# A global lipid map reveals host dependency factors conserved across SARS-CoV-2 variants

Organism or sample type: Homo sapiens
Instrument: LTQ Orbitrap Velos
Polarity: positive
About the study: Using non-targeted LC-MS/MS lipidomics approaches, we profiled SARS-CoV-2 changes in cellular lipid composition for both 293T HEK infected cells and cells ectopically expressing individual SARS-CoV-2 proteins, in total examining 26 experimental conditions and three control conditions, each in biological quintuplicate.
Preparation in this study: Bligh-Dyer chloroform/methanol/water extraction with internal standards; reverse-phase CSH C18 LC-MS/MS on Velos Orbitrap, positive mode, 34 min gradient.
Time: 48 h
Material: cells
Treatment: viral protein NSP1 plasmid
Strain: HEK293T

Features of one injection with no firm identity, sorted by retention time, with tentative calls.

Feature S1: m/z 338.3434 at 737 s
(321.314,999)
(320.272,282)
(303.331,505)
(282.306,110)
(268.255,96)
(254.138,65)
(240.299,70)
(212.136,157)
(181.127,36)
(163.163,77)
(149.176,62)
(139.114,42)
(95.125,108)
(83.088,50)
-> The ion is C22H44NO+. This scan alone may not settle the call. Some main peaks are unassigned, so the spectrum may be mixed.

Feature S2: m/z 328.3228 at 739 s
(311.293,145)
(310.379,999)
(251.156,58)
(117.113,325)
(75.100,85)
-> The ion is C20H42NO2+. This scan alone may not settle the call. Some main peaks are unassigned, so the spectrum may be mixed.

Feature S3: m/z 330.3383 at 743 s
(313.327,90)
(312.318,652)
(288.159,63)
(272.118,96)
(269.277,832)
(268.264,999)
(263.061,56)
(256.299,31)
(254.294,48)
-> The ion is C20H44NO2+. Some main peaks are unassigned, so the spectrum may be mixed.

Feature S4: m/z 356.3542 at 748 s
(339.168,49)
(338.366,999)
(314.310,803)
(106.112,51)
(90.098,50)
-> The ion is C22H46NO2+. Some main peaks are unassigned, so the spectrum may be mixed.

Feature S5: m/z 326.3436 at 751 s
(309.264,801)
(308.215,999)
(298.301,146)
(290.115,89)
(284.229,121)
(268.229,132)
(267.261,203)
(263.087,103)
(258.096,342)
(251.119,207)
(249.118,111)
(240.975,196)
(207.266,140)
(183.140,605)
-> Tentative composition C21H44NO+. This scan alone may not settle the call. Some main peaks are unassigned, so the spectrum may be mixed.

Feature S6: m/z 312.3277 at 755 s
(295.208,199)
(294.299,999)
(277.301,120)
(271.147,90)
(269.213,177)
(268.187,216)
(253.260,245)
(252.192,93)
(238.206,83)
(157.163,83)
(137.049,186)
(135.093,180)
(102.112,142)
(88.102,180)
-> Tentative composition C20H42NO+. This scan alone may not settle the call. Some main peaks are unassigned, so the spectrum may be mixed.

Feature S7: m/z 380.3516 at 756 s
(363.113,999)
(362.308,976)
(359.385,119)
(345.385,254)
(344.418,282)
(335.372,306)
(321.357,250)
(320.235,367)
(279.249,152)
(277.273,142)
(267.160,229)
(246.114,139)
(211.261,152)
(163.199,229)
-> Tentative composition C22H47NNaO2+. This ion alone may not settle the call. Some main peaks are unassigned, so the spectrum may be mixed.

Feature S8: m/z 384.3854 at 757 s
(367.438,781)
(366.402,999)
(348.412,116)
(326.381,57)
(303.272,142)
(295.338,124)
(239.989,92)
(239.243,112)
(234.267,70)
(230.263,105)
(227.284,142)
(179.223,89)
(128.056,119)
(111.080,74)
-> Tentative composition C24H50NO2+. Some main peaks are unassigned, so the spectrum may be mixed.

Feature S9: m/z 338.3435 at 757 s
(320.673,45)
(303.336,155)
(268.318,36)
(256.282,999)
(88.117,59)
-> Tentative composition C22H44NO+. This scan alone may not settle the call. Some main peaks are unassigned, so the spectrum may be mixed.

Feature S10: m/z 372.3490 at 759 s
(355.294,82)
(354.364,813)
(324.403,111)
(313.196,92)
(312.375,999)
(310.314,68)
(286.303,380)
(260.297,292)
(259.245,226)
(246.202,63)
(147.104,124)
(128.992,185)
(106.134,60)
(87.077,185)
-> Tentative composition C22H46NO3+. Some main peaks are unassigned, so the spectrum may be mixed.

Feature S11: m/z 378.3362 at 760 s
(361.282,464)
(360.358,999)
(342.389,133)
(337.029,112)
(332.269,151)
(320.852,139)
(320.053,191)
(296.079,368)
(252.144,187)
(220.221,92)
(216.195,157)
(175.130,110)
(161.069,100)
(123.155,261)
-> The ion is C22H45NNaO2+. This ion alone may not settle the call. Some main peaks are unassigned, so the spectrum may be mixed.

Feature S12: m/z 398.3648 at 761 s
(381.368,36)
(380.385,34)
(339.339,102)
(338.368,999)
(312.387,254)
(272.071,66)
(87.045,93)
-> Tentative composition C24H48NO3+. Some main peaks are unassigned, so the spectrum may be mixed.

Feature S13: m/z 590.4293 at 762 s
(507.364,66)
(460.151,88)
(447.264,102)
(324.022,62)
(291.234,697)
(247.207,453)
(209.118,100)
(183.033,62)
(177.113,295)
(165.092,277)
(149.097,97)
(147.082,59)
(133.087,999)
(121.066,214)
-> [M+NH4]+ of C31H56O9; a weak lead is CCCCCCCCCc1ccc(OCCOCCOCCOCCOCCOCCOCCOCCO)cc1 or something close to it.
Peaks:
- 121.066 C8H9O+
- 147.082 C10H11O+
- 149.097 C10H13O+
- 165.092 C10H13O2+
- 209.118 C12H17O3+
- 247.207 C17H27O+
- 291.234 C19H31O2+
Structure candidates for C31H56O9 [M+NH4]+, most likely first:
- CCCCCCCCCc1ccc(OCCOCCOCCOCCOCCOCCOCCOCCO)cc1: 33%
- CCC(C)CCC(CC)c1ccc(OCCOCCOCCOCCOCCOCCOCCOCCO)cc1: 4%
- CCCCCCC(C)(C)c1ccc(OCCOCCOCCOCCOCCOCCOCCOCCO)cc1: 4%
- CCCCC(CCCC)c1ccc(OCCOCCOCCOCCOCCOCCOCCOCCO)cc1: 3%
- none of these: 56%

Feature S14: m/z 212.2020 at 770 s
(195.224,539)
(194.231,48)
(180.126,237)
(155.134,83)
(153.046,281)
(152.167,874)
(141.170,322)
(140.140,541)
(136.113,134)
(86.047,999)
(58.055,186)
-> Tentative composition C13H26NO+. Some main peaks are unassigned, so the spectrum may be mixed.

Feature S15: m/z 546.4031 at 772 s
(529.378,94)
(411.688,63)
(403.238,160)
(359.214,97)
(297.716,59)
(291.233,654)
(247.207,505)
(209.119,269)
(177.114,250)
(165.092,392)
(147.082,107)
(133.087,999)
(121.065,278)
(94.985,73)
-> [M+NH4]+ of C29H52O8; a weak lead is CCCCCCCCCc1ccc(OCCOCCOCCOCCOCCOCCOCCO)cc1 or something close to it.
Peaks:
- 121.065 C8H9O+
- 147.082 C10H11O+
- 165.092 C10H13O2+
- 209.119 C12H17O3+
- 247.207 C17H27O+
- 291.233 C19H31O2+
- 529.378 C29H53O8+ (NH3 lost)
Structure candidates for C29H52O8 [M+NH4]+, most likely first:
- CCCCCCCCCc1ccc(OCCOCCOCCOCCOCCOCCOCCO)cc1: 21%
- CCCCCCC(C)(C)c1ccc(OCCOCCOCCOCCOCCOCCOCCO)cc1: 17%
- none of these: 62%

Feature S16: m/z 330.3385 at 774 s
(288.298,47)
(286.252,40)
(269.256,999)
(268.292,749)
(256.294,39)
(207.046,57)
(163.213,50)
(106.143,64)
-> Tentative composition C20H44NO2+. Some main peaks are unassigned, so the spectrum may be mixed.

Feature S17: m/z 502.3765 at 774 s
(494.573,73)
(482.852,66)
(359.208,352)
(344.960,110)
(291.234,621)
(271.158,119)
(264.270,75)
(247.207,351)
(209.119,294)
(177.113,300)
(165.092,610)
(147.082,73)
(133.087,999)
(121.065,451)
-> [M+NH4]+ of C27H48O7; a weak lead is CCCCCCCCCc1ccc(OCCOCCOCCOCCOCCOCCO)cc1 or something close to it. Class: Benzene and substituted derivatives.
Peaks:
- 121.065 C8H9O+
- 147.082 C10H11O+
- 165.092 C10H13O2+
- 209.119 C12H17O3+
- 247.207 C17H27O+
- 264.270 C18H34N+
- 271.158 C17H21NO2+•
- 359.208 C18H31O7+
Structure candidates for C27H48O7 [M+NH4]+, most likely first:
- CCCCCCCCCc1ccc(OCCOCCOCCOCCOCCOCCO)cc1: 37%
- CCCCCCC(C)(C)c1ccc(OCCOCCOCCOCCOCCOCCO)cc1: 29%
- CCC(C)CCC(CC)c1ccc(OCCOCCOCCOCCOCCOCCO)cc1: 4%
- none of these: 30%

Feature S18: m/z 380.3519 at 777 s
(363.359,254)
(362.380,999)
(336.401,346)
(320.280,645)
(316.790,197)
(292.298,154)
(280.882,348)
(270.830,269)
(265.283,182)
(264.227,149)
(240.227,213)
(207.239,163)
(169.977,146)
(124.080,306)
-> Tentative composition C22H47NNaO2+. This ion alone may not settle the call. Some main peaks are unassigned, so the spectrum may be mixed.

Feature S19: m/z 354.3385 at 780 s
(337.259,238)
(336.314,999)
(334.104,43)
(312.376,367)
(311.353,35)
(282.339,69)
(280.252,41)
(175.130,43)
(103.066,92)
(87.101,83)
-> Tentative composition C22H44NO2+. Some main peaks are unassigned, so the spectrum may be mixed.

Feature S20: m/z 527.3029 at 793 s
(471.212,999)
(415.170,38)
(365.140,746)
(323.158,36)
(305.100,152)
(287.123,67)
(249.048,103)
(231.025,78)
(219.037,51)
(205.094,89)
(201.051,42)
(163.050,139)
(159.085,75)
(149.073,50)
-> Tentative composition C31H43O7+. This scan alone may not settle the call. Some main peaks are unassigned, so the spectrum may be mixed.

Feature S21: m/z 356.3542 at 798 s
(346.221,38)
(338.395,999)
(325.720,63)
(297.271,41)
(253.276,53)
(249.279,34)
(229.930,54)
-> The ion is C22H46NO2+. Some main peaks are unassigned, so the spectrum may be mixed.

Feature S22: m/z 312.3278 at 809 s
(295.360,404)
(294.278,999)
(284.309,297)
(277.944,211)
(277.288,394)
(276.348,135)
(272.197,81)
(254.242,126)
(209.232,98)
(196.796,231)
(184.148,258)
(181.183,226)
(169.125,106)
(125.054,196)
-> Tentative composition C20H42NO+. Some main peaks are unassigned, so the spectrum may be mixed.

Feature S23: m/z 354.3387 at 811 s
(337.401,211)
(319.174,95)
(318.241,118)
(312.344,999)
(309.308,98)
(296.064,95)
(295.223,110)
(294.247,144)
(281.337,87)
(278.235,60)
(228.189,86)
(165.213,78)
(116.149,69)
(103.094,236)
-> Tentative composition C22H44NO2+. Some main peaks are unassigned, so the spectrum may be mixed.

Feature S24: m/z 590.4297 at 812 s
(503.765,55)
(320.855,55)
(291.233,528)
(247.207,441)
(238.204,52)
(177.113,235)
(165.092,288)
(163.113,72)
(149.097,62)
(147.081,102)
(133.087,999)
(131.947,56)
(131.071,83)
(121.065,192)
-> [M+NH4]+ of C31H56O9; a weak lead is CCCCCCCCCc1ccc(OCCOCCOCCOCCOCCOCCOCCOCCO)cc1 or something close to it.
Peaks:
- 121.065 C8H9O+
- 131.071 C6H11O3+
- 147.081 C10H11O+
- 149.097 C10H13O+
- 163.113 C11H15O+
- 165.092 C10H13O2+
- 247.207 C17H27O+
- 291.233 C19H31O2+
Structure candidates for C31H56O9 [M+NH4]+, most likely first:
- CCCCCCCCCc1ccc(OCCOCCOCCOCCOCCOCCOCCOCCO)cc1: 33%
- CCC(C)CCC(CC)c1ccc(OCCOCCOCCOCCOCCOCCOCCOCCO)cc1: 4%
- CCCCCCC(C)(C)c1ccc(OCCOCCOCCOCCOCCOCCOCCOCCO)cc1: 4%
- CCCCC(CCCC)c1ccc(OCCOCCOCCOCCOCCOCCOCCOCCO)cc1: 3%
- none of these: 56%

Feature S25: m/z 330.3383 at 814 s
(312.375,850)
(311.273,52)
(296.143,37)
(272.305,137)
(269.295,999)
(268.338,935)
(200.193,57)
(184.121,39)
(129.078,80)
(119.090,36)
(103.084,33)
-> The ion is C20H44NO2+. This scan alone may not settle the call. Some main peaks are unassigned, so the spectrum may be mixed.

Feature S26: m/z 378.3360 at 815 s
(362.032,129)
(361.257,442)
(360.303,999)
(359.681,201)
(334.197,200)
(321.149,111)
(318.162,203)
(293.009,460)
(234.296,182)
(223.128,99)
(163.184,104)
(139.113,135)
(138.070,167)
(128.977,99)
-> The ion is C22H45NNaO2+. This ion alone may not settle the call. Some main peaks are unassigned, so the spectrum may be mixed.

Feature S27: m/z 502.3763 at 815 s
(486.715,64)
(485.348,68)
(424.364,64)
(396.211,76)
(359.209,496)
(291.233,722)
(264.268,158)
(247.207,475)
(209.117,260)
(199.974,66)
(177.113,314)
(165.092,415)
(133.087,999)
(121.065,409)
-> [M+NH4]+ of C27H48O7; a weak lead is CCCCCCCCCc1ccc(OCCOCCOCCOCCOCCOCCO)cc1 or something close to it. Class: Benzene and substituted derivatives.
Peaks:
- 121.065 C8H9O+
- 165.092 C10H13O2+
- 209.117 C12H17O3+
- 247.207 C17H27O+
- 359.209 C18H31O7+
Structure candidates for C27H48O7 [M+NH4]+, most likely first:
- CCCCCCCCCc1ccc(OCCOCCOCCOCCOCCOCCO)cc1: 37%
- CCCCCCC(C)(C)c1ccc(OCCOCCOCCOCCOCCOCCO)cc1: 29%
- CCC(C)CCC(CC)c1ccc(OCCOCCOCCOCCOCCOCCO)cc1: 4%
- none of these: 30%

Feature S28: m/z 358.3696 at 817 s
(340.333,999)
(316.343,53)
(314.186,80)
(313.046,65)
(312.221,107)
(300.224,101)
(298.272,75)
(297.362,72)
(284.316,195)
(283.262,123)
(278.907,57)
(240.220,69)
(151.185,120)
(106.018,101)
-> Tentative composition C22H48NO2+.

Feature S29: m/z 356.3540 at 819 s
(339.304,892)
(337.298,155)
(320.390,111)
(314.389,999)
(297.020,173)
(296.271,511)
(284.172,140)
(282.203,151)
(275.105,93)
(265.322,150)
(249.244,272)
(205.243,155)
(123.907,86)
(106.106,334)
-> Tentative composition C22H46NO2+. Some main peaks are unassigned, so the spectrum may be mixed.
